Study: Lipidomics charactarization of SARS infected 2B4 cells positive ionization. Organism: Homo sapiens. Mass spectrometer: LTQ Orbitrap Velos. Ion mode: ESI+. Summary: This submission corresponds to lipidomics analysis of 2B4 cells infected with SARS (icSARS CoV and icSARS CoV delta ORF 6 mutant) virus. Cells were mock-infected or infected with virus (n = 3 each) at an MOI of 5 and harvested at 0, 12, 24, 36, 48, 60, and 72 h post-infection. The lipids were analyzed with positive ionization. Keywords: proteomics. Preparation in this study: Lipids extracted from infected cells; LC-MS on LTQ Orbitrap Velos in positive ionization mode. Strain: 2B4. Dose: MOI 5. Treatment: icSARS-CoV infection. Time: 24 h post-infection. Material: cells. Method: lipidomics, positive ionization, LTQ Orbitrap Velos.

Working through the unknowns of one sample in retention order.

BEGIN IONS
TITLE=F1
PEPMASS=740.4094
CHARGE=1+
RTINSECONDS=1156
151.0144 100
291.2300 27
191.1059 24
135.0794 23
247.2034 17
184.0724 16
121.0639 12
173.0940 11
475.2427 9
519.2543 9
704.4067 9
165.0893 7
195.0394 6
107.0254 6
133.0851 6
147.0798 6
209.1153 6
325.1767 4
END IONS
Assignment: Fragments with one fitting formula: 135.0794 C9H11O+, 133.0851 C6H13O3+, 121.0639 C8H9O+. Formula: undetermined. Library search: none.

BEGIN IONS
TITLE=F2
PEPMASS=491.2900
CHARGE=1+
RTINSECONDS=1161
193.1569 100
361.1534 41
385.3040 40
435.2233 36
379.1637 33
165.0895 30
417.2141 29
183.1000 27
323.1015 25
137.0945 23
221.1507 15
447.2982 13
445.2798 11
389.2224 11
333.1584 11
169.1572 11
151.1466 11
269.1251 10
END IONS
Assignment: Fragments with one fitting formula: 151.1466 C11H19+. Formula: undetermined. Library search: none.

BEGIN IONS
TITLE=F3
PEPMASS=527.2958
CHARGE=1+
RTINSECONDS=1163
527.2972 100 C31H43O7+ precursor
163.1107 90 C11H15O+
365.1935 26 C20H29O6+
149.0588 20 C9H9O2+
471.2350 13 C27H35O7+
470.1181 10
205.1210 8 C13H17O2+
471.1199 6
159.0796 5 C11H11O+
305.1728 5 C18H25O4+
END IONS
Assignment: Ion C31H43O7+, likely [M+H]+ of C31H42O7; structure open. Confidence 0.86.
Ranked candidates: CC(C)(C)c1cc(CCC(=O)OCC2(COC(=O)CCc3ccc(O)c(C(C)(C)C)c3)COC2)ccc1O as [M+H]+ (in silico), p=17%; CC(C)(C)c1cc(CCC(=O)OCC(CO)(CO)COC(=O)CCc2ccc(O)c(C(C)(C)C)c2)ccc1O as [M+H-H2O]+, p=10%; not listed, p=73%

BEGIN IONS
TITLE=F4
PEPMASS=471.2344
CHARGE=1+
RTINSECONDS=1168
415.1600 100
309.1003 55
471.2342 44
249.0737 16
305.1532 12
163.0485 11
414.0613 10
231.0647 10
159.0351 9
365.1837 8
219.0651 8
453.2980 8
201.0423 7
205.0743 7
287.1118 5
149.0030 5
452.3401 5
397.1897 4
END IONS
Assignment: The ion is C27H35O7+. This scan alone may not settle the call. Some main peaks are unassigned, so the spectrum may be mixed.

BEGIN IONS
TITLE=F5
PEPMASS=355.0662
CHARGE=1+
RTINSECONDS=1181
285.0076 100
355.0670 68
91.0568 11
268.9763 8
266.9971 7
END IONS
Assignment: Reads as siloxane background ion. Confidence 0.95.

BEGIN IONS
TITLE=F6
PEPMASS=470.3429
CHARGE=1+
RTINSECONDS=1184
470.3427 100 C26H48NO6+ precursor
452.3341 84 C26H46NO5+
270.2303 40
414.0861 18
288.1949 7
453.2687 6
413.0322 4
415.1145 3
432.3828 3
END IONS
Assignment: Tentative composition C26H48NO6+. Confidence 0.51.

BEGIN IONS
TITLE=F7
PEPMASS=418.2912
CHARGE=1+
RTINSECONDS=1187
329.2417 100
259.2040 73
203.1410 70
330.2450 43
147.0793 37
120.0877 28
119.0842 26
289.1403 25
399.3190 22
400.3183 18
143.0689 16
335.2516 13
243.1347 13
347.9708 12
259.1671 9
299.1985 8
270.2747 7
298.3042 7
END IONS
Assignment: Tentative composition C25H40NO4+. This scan alone may not settle the call.

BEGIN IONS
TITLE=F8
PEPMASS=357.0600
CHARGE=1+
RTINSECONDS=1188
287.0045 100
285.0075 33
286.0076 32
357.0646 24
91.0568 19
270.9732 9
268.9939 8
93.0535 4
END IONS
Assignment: Reads as inorganic or metal-containing ion. This scan alone may not settle the call. Confidence 0.54.

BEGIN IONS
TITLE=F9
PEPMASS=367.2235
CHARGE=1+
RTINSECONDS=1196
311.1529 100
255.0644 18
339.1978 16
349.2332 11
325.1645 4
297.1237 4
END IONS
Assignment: Tentative composition C24H31O3+. This ion alone may not settle the call. Some main peaks are unassigned, so the spectrum may be mixed.

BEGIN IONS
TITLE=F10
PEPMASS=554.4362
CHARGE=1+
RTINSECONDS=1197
554.4377 100 C32H60NO6+ precursor
372.2350 88 C19H34NO6+
295.1884 57 C17H27O4+
354.2250 13 C19H32NO5+
104.0699 11 C4H10NO2+
324.2146 10 C18H30NO4+
506.4180 3
368.2406 3
536.4290 3
END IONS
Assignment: Tentative composition C32H60NO6+. This scan alone may not settle the call. Confidence 0.78.

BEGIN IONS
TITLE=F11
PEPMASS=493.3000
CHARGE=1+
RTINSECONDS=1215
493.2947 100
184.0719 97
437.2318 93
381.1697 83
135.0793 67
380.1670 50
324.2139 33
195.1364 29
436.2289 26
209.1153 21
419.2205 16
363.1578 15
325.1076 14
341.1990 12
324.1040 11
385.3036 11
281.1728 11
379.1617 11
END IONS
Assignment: Fragments with one fitting formula: 135.0793 C9H11O+. Formula: undetermined. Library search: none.

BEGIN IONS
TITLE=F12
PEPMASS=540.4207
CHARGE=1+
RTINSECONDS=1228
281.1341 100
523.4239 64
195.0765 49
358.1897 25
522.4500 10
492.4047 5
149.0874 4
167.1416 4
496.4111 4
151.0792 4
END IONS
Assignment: Tentative composition C31H58NO6+. This scan alone may not settle the call.

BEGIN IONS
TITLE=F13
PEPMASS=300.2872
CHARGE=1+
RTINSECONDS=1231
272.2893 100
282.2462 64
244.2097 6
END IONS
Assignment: Tentative composition C18H38NO2+.

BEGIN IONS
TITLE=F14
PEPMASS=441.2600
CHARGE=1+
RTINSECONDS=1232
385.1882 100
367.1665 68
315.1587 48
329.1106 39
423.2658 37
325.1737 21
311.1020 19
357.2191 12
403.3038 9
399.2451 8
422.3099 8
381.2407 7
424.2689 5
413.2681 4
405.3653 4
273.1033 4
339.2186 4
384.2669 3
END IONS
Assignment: The ion is C27H37O5+. This scan alone may not settle the call. Some main peaks are unassigned, so the spectrum may be mixed.

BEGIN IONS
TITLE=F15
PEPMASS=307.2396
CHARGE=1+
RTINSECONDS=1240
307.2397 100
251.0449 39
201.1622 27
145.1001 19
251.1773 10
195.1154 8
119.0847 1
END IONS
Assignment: Losses from the precursor: C4H8 to 251.1773. Fragments with one fitting formula: 145.1001 C11H13+. Formula: undetermined. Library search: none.

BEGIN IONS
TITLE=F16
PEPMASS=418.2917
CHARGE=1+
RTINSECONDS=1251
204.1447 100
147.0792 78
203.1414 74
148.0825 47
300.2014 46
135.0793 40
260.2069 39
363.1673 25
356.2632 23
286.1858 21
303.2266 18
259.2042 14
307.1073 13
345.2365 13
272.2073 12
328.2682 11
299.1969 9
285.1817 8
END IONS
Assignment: Tentative composition C25H40NO4+. Some main peaks are unassigned, so the spectrum may be mixed.

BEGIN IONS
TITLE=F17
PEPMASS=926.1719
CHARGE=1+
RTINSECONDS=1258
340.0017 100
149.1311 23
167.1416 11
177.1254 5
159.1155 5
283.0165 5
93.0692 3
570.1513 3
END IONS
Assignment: Fragments with one fitting formula: 167.1416 C11H19O+, 149.1311 C11H17+. Formula: undetermined. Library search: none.

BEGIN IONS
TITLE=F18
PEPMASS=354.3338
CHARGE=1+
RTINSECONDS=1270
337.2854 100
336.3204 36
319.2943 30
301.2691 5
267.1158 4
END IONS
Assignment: Tentative composition C22H44NO2+. Some main peaks are unassigned, so the spectrum may be mixed.

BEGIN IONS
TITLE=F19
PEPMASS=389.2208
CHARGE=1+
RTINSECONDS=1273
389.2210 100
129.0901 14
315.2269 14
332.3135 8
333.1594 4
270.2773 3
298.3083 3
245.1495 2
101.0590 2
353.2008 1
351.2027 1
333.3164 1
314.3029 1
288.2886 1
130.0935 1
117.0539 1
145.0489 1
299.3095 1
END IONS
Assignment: Losses from the precursor: 2 H2O to 353.2008, C4H8 to 333.1594. Fragments with one fitting formula: 129.0901 C7H13O2+, 117.0539 C5H9O3+, 101.0590 C5H9O2+. Formula: undetermined. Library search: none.

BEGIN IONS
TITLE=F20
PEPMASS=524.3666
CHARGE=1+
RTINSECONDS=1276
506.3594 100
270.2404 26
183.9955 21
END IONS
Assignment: Tentative composition C26H55NO7P+. This scan alone may not settle the call.

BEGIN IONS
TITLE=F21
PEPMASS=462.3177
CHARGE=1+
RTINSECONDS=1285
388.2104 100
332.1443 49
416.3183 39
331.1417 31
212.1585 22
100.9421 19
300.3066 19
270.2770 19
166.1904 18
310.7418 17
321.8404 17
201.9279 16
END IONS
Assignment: Tentative composition C27H44NO5+. This scan alone may not settle the call.

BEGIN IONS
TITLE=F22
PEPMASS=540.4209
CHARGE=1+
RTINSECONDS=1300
195.1365 100 C12H19O2+
281.1722 43 C16H25O4+
540.4222 43 C31H58NO6+ precursor
167.1052 27 C10H15O2+
225.1095 23 C12H17O4+
104.0698 15 C4H10NO2+
358.2203 14 C18H32NO6+
270.2766 13 C17H36NO+
151.1464 12 C11H19+
115.0737 11 C6H11O2+
109.1007 10 C8H13+
167.1410 10 C11H19O+
304.2821 10 C17H38NO3+
139.0744 10 C8H11O2+
137.0967 8
149.1307 7 C11H17+
177.1263 7 C12H17O+
250.2157 6 C16H28NO+
END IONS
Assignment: Tentative composition C31H58NO6+. Confidence 0.88.

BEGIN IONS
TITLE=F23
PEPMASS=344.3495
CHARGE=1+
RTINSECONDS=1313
288.2874 100 C17H38NO2+
344.3493 21 C21H46NO2+ precursor
270.2771 17 C17H36NO+
101.0590 3
END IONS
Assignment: Tentative composition C21H46NO2+. Confidence 0.51.

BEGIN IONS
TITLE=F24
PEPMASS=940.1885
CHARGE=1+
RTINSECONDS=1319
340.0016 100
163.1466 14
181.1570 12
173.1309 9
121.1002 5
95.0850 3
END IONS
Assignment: Fragments with one fitting formula: 173.1309 C13H17+, 163.1466 C12H19+. Formula: undetermined. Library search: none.

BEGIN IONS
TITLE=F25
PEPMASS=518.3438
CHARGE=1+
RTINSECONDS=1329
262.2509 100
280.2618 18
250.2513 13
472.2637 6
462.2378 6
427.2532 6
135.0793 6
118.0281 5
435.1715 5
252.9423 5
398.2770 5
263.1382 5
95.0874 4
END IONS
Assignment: Ranked ion formulas (unconfirmed): C30H48NO6+ 0.60. Under C30H48NO6+: fragment formulas: 280.2618 C18H34NO+, 262.2509 C18H32N+, 250.2513 C17H32N+, 135.0793 C9H11O+, 118.0281 C7H4NO+. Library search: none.
